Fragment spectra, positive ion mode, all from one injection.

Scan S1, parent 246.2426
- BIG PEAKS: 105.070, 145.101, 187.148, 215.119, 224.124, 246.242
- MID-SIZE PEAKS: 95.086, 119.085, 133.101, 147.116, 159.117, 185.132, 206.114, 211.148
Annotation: Ion formula C14H32NO2+; adduct and structure open. A better scan would help confirm this. Much of the strong signal is not assigned to this ion. tR 4.5 min.

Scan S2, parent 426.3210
- BIG PEAKS: 337.253 [C24H33O+ (loss of H11NO4)], 355.263 [C24H35O2+ (loss of H9NO3)], 373.273 [C24H37O3+ (loss of 2 H2O + NH3)]
- MID-SIZE PEAKS: 95.085 [C7H11+], 105.070 [C8H9+], 121.101 [C9H13+], 133.101 [C10H13+], 145.101 [C11H13+], 147.117 [C11H15+], 159.117 [C12H15+], 161.133 [C12H17+], 173.133 [C13H17+], 213.164 [C16H21+], 356.267
Annotation: [M+NH4]+ of C24H40O5, probably Muricholic acid, CC(CCC(=O)O)C1CCC2C3C(O)C(O)C4CC(O)CCC4(C)C3CCC12C. (p = 0.73). tR 4.5 min.
Structure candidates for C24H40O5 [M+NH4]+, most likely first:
- Muricholic acid, CC(CCC(=O)O)C1CCC2C3C(O)C(O)C4CC(O)CCC4(C)C3CCC12C (73%)
- CC(CCC(=O)O)C1CCC2C3C(O)CC4CC(O)CCC4(C)C3C(O)CC12C (5%)
- other (22%)

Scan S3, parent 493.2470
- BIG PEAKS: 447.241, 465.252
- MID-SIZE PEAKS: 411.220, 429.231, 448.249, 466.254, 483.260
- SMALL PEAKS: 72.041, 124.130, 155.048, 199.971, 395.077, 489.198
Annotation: Neutral losses: CO to 465.252, CH2O2 to 447.241, CH2O2 + H2O to 429.231. Formula candidates: C26H38ClN2O5+ (score 0.08, explains 64%). tR 4.7 min.

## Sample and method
Source: Rattus
Acquired on: Q Exactive
Preparation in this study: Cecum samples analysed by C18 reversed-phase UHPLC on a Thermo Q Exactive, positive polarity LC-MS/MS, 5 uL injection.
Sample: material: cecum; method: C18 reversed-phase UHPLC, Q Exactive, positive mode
Title: SEED - Rat Cecum
